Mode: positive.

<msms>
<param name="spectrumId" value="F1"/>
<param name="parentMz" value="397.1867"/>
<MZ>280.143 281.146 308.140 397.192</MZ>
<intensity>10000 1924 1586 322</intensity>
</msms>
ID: [M+H]+ of C21H24N4O4; a weak lead is CC(C)CC(NC(=O)c1cc2c(cn1)[nH]c1ccccc12)C(=O)NC(C)C(=O)O or something close to it. Class: Carboxylic acids and derivatives. Estimated probability 0.51. Elutes at 18.0 min.
Chance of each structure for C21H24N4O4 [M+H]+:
  CC(C)CC(NC(=O)c1cc2c(cn1)[nH]c1ccccc12)C(=O)NC(C)C(=O)O 0.18
  CCC(C)C(NC(=O)c1cc2c(cn1)[nH]c1ccccc12)C(=O)NC(C)C(=O)O 0.11
  not listed 0.71
Peak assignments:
  280.143: C17H18N3O+

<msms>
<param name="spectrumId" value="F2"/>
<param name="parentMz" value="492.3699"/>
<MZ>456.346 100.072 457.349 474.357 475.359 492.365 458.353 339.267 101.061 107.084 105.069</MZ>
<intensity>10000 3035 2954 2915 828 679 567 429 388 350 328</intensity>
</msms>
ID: Ion C29H50NO5+, likely [M+H]+ of C29H49NO5; structure open. Class: Steroids and steroid derivatives. This scan alone may not settle the call. Estimated probability 0.82. Elutes at 18.1 min.
Peak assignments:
  456.346: C29H46NO3+
  474.357: C29H48NO4+
  492.365: C29H50NO5+ precursor

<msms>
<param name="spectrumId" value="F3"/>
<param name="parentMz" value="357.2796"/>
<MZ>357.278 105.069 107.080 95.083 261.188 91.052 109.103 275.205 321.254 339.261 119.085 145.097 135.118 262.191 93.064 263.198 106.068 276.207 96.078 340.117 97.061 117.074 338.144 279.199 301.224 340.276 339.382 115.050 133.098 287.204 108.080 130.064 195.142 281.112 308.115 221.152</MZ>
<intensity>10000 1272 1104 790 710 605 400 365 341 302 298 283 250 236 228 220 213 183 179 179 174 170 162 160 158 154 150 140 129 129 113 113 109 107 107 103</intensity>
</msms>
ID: Tentative composition C24H37O2+. Elutes at 18.2 min.

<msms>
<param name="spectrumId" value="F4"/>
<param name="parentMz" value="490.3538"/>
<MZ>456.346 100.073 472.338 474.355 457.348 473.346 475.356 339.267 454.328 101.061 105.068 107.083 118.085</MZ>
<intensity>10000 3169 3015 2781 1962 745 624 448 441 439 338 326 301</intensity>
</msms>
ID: The ion is C29H48NO5+. Elutes at 18.2 min.

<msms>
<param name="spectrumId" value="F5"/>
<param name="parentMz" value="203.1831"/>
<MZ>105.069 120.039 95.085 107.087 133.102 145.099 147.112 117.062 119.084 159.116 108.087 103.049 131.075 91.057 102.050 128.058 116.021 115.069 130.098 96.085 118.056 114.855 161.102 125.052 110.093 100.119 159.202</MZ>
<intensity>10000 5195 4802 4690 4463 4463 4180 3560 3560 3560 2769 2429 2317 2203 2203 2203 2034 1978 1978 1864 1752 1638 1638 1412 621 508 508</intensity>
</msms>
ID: Tentative composition C12H27S+. Much of the strong signal is not assigned to this ion. Elutes at 18.2 min.

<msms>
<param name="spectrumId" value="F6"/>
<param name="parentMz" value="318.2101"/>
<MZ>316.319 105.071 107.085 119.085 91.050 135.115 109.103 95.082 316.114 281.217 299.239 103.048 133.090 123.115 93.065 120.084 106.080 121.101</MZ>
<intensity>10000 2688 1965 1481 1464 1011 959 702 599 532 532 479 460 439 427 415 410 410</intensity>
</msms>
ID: Low-mass fragments fit 107.085 C8H11+. Elutes at 18.3 min.

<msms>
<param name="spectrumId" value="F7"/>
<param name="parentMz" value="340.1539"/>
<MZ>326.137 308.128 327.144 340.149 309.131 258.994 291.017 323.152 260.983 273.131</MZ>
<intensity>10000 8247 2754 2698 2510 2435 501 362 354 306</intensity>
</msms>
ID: Tentative composition C20H22NO4+. Estimated probability 0.59. Elutes at 18.3 min.
Peak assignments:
  308.128: C19H18NO3+
  326.137: C19H20NO4+
  340.149: C20H22NO4+ precursor

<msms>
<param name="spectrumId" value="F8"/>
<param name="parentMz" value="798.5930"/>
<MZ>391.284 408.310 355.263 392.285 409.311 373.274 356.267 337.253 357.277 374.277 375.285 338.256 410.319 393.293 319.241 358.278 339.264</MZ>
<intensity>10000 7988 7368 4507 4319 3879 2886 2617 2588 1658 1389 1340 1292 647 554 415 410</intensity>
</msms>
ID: Tentative composition C48H80NO8+. This ion alone may not settle the call. Estimated probability 0.82. Elutes at 18.3 min.
Peak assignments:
  319.241: C24H31+
  337.253: C24H33O+
  355.263: C24H35O2+
  357.277: C24H37O2+
  391.284: C24H39O4+
  408.310: C24H42NO4+
  409.311: C21H45O7+

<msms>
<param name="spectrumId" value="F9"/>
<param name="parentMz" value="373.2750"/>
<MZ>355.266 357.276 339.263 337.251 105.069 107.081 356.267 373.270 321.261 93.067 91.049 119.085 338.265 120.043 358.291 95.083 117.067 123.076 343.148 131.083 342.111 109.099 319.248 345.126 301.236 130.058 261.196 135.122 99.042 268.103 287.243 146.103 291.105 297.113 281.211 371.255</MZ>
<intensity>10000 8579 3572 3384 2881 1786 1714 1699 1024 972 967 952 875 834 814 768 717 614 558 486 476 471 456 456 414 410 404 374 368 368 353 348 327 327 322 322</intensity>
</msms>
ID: Ion C24H37O3+, likely [M+H]+ of C24H36O3; structure open. Elutes at 18.3 min.

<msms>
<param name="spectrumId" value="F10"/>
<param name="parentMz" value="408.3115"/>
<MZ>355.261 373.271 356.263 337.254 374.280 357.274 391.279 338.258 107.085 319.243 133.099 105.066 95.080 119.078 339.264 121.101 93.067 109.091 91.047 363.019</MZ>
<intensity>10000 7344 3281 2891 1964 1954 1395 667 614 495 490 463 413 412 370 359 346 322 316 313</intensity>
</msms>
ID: Tentative composition C24H42NO4+. This ion alone may not settle the call. Estimated probability 0.87. Elutes at 18.3 min.
Peak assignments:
  107.085: C8H11+
  355.261: C24H35O2+
  373.271: C24H37O3+
  374.280: C24H38O3+•

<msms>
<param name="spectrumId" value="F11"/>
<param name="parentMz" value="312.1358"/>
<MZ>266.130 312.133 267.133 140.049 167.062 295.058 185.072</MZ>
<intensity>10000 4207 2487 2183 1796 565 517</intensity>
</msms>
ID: Tentative composition C17H18N3O3+. This spectrum alone may not be enough to confirm it. Elutes at 18.4 min.

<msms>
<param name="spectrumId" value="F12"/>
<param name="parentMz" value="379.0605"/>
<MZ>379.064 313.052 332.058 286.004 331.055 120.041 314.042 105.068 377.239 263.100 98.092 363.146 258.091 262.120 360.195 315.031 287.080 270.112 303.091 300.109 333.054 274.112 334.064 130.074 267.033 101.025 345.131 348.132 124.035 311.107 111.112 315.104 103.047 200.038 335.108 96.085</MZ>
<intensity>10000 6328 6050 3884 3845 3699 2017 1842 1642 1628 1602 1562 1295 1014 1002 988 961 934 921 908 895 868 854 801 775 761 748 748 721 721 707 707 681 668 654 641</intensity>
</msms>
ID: Precursor loses CH2O2 to 333.054, CH4S to 331.055. Elutes at 18.5 min.

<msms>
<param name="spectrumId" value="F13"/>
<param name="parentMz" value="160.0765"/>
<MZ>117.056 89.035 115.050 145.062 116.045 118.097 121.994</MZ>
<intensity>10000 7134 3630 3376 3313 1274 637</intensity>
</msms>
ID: Ion C10H10NO+, likely [M+H]+ of C10H9NO; structure open. Much of the strong signal is not assigned to this ion. Elutes at 18.5 min.

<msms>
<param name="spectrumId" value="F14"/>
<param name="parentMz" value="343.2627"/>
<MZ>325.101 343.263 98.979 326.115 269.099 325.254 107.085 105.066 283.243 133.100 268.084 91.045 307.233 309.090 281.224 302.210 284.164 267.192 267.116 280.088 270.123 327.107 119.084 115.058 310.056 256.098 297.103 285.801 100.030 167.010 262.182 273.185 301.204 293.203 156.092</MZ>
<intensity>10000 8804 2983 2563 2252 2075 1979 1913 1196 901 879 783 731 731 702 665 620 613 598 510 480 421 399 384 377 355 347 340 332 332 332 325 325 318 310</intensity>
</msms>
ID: Low-mass fragments fit 133.100 C10H13+, 107.085 C8H11+. Elutes at 18.6 min.

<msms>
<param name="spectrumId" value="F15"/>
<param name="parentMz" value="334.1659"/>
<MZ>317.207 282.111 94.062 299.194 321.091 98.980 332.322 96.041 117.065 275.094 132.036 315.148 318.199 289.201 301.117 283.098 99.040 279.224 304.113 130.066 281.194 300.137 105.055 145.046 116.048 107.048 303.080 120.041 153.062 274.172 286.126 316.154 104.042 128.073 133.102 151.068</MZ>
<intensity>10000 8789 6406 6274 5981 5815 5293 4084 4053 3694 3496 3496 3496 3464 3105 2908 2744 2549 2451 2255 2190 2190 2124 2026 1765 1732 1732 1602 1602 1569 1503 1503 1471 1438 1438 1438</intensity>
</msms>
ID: Tentative composition C18H24NO5+. Much of the strong signal is not assigned to this ion. Elutes at 18.6 min.

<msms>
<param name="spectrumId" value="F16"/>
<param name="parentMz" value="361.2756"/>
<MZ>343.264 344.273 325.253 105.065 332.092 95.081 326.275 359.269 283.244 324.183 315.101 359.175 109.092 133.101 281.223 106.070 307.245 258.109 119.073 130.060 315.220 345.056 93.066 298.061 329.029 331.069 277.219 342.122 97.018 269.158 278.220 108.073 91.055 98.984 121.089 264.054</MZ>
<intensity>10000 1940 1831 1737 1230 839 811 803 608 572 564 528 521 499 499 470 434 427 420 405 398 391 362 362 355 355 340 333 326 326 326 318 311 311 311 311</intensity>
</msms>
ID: Ion C23H37O3+, likely [M+H]+ of C23H36O3; structure open. Estimated probability 0.81. Elutes at 18.6 min.
Peak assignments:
  133.101: C10H13+
  281.223: C21H29+
  325.253: C23H33O+
  343.264: C23H35O2+

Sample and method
Sample origin: Paracoccus homiensis
MS platform: micrOTOF-Q II
Run details: medium: A1 liquid medium; material: bacterial culture extract; extract: ethyl acetate; method: C18 reverse phase, ESI positive, micrOTOF-Q II; insecticidal activity class: C
Study: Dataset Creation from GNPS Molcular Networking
